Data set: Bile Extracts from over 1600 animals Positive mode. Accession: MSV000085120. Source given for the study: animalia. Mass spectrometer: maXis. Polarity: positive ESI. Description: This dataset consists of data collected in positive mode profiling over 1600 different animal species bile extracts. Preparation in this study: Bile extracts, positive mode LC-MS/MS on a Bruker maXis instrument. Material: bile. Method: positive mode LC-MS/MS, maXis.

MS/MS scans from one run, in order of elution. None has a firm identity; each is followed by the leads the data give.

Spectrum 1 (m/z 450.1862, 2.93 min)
strong (>30%): 104.1093 184.0732 391.1137 [C14H25NaO9P+ loss of C3H9N]
medium (5-30%): 97.1055 107.0814 112.0713 146.9795 164.9952 167.0949 175.1101 185.0791 189.0752 [C8H13O5+] 211.0974 [C11H15O4+] 221.0197 240.1003 245.0727 245.1332 247.0715 247.0958 264.0465 [C5H15NO9P+] 267.0829 267.1230 [C14H19O5+] 276.0562 339.2005 385.0543 391.0348 391.0591 392.1091 [C13H24NNaO9P+ loss of C4H10] 394.2432 413.2603 450.1904 [C17H34NNaO9P+ precursor]
Annotation: Probably LPC 9:1;O2, C17H34NO9P, as [M+Na]+. This scan alone may not settle the call. (p = 0.83)

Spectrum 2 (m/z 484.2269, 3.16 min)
strong (>30%): 184.0729
medium (5-30%): 104.1070 [C5H14NO+] 185.0797 [C9H13O4+]
weak (<5%): 124.9700 124.9979 157.0836 183.9774 199.0369 227.1217 258.1078 481.2118 482.2806
Annotation: Tentatively the lipid PC 12:1;O2 (C20H38NO10P, [M+H]+). This scan alone may not settle the call. (p = 0.79)

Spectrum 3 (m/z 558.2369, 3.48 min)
strong (>30%): 126.0202 197.1318 [C15H17+] 215.1427 [C15H19O+] 340.1606 [C14H22N5O5+]
medium (5-30%): 128.0206 149.0898 155.0844 [C12H11+] 169.0986 173.1309 [C13H17+] 175.1481 [C13H19+] 184.0753 198.1389 199.1492 [C15H19+] 201.1285 [C14H17O+] 208.0644 216.1478 217.1583 [C15H21O+] 225.1302 227.1387 [C11H19N2O3+] 243.1287 [C6H19N4O6+] 305.1783 [C19H21N4+] 323.1943 333.1838 [C23H25O2+] 341.1577 342.1738 351.1541 [C17H23N2O6+] 351.1936 368.1507 369.2127 379.1884 397.2007
weak (<5%): 131.0857 [C10H11+] 159.1125 [C7H15N2O2+] 261.1547 [C10H21N4O4+] 352.2002 361.1699 [C26H21N2+]
Annotation: Best ion formula, uncertain: C30H32N5O6+. This ion alone may not settle the call. (p = 0.69)

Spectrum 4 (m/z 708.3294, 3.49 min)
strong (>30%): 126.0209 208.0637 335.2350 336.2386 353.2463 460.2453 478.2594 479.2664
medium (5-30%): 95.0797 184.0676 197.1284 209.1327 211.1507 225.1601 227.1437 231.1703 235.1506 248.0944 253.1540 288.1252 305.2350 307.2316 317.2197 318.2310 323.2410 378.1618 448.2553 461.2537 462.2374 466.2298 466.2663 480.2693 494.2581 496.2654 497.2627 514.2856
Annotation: Best ion formula, uncertain: C36H44F2N7O6+. This ion alone may not settle the call. (p = 0.60)

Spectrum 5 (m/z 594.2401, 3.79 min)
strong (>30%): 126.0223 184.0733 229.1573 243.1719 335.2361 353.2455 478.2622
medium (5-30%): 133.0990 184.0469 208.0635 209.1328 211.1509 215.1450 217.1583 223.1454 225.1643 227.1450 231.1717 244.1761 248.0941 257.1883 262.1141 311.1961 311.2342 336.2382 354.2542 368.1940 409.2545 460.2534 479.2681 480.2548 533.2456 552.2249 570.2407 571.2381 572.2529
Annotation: Tentative formulas, best first: C26H44NO10S2+ 0.14. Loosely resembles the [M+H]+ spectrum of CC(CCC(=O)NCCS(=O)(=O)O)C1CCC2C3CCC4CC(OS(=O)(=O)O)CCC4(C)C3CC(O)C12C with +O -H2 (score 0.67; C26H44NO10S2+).

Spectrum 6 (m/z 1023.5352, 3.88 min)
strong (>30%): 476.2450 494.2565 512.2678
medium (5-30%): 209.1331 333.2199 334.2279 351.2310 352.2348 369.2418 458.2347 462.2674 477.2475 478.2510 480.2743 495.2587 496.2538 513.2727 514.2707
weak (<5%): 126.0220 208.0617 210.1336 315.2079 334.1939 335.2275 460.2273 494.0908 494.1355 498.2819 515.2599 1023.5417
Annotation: Best ion formula, uncertain: C52H83N2O14S2+. Class: Steroids and steroid derivatives. This ion alone may not settle the call. (p = 0.84)

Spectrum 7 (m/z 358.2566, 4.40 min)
strong (>30%): 95.0852 [C7H11+] 137.1326 [C10H17+] 155.1424 [C10H19O+] 358.2583 [C19H36NO5+ precursor]
medium (5-30%): 96.0891 138.1360 144.1032 [C7H14NO2+] 145.1003 [C11H13+] 184.0742 299.1834 [C16H27O5+ loss of C3H9N]
weak (<5%): 95.0360 97.1009 105.0041 109.1005 135.0837 145.0298 145.0461 145.0612 156.1516 170.1381 172.0642 185.1343 239.0617 253.1964 281.1805 283.3360 315.0445
Annotation: Ion C19H36NO5+, likely [M+H]+ of C19H35NO5; structure open. (p = 0.75)

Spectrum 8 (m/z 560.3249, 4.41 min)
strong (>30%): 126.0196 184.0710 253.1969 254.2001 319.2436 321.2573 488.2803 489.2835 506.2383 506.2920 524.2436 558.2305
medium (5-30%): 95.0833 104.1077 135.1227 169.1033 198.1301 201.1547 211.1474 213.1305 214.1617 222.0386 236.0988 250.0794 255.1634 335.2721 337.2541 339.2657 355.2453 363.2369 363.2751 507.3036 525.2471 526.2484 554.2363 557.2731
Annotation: Mass differences fit 3 H2O to 506.2920. Low-mass fragments fit 104.1077 C5H14NO+.

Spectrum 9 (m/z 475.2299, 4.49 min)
strong (>30%): 145.1010 [C11H13+] 171.1174 [C13H15+] 299.1994 [C20H27O2+]
medium (5-30%): 95.0875 104.1026 126.0217 131.0868 [C10H11+] 146.1045 147.1077 157.0997 [C12H13+] 172.1204 183.1128 184.0741 197.1347 211.1377 253.1936 [C19H25+] 300.2034
weak (<5%): 113.0172 117.0745 128.0702 130.0521 141.0595 143.0818 145.0716 156.0926 169.0945 177.0901 [C11H13O2+] 184.1188 193.1090 197.1115 225.1611 238.1736 239.1706 252.1937 334.9042 337.2503
Annotation: Ion C26H35O8+, likely [M+H]+ of C26H34O8; structure open. (p = 0.87)

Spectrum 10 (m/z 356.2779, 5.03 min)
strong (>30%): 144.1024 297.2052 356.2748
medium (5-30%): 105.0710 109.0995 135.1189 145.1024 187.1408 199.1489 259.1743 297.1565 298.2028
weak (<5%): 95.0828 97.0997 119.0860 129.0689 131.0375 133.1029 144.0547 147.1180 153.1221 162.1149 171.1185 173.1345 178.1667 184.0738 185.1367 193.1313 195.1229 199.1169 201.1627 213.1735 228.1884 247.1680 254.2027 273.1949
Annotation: Mass differences fit C3H9N to 297.2052. Tentative formulas, best first: C20H38NO4+ 0.62. Under C20H38NO4+: peaks explained: 298.2028 C16H28NO4+, 297.2052 C17H29O4+, 147.1180 C11H15+, 145.1024 C11H13+, 129.0689 C10H9+, 119.0860 C9H11+, 109.0995 C8H13+, 105.0710 C8H9+, 97.0997 C7H13+.

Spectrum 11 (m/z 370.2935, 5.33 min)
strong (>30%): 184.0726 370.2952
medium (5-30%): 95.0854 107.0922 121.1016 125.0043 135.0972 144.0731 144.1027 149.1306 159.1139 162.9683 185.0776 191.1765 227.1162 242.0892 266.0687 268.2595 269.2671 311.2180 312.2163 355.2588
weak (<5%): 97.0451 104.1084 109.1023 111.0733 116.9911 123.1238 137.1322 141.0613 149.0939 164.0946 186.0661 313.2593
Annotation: Mass differences fit C3H9N to 311.2180. Low-mass fragments fit 121.1016 C9H13+, 95.0854 C7H11+.

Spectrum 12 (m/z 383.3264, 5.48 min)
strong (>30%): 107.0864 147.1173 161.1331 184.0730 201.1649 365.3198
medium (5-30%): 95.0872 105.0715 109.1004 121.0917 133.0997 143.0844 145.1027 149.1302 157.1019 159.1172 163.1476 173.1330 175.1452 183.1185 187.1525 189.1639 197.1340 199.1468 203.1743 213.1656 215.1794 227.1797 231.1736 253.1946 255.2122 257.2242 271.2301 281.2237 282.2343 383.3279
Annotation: Low-mass fragments fit 161.1331 C12H17+, 159.1172 C12H15+, 157.1019 C12H13+, 147.1173 C11H15+, 107.0864 C8H11+.

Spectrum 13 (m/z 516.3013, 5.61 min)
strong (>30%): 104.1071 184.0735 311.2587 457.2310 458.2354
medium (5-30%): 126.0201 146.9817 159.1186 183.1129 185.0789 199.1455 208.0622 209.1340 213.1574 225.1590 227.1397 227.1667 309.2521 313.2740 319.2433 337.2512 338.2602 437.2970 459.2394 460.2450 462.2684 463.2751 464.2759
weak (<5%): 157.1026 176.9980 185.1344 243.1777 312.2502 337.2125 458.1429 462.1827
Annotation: Mass differences fit 3 H2O to 462.2684, C3H9N to 457.2310. Low-mass fragments fit 104.1071 C5H14NO+.

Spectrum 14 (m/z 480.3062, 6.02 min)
strong (>30%): 184.0737 339.2867 [C21H39O3+]
medium (5-30%): 104.1089 155.0119 308.2904 313.2708 [C19H37O3+] 340.2901
weak (<5%): 95.0871 98.0609 121.0987 124.9990 125.0940 135.1129 149.1293 153.1247 165.1607 173.0202 198.0531 216.0559 265.2482 309.2786 341.2907
Annotation: Ion formula C23H47NO7P+; adduct and structure open. Class: Glycerophospholipids. This scan alone may not settle the call. (p = 0.97)

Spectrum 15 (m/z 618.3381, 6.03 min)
strong (>30%): 146.9810 184.0727 435.2697 559.2619 [C25H45NaO10P+ loss of C3H9N]
medium (5-30%): 303.0224 393.9678 413.2844 415.9764 436.2716 441.2368 [C21H39NaO6P+] 475.9885 477.9905 540.0011 558.0206 560.2699 618.3332 [C28H54NNaO10P+ precursor]
weak (<5%): 125.0028 164.9939 184.0219 289.9568 313.2721 329.9530 331.9516 351.9511 413.9604 419.2589 435.1561 437.2799 442.2382 455.9805 459.2429 475.1992 478.3322 479.3288 561.2718
Annotation: Probably PC 20:1;O2, C28H54NO10P, as [M+Na]+. (p = 0.74)

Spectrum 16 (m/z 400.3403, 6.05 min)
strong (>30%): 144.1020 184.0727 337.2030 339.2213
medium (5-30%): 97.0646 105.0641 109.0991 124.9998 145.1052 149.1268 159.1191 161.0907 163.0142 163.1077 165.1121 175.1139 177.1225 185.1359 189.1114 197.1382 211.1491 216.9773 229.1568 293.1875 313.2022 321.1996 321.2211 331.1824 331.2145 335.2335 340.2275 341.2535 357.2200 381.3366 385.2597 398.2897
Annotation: Low-mass fragments fit 161.0907 C6H13N2O3+, 149.1268 C6H17N2O2+, 105.0641 C3H9N2O2+.
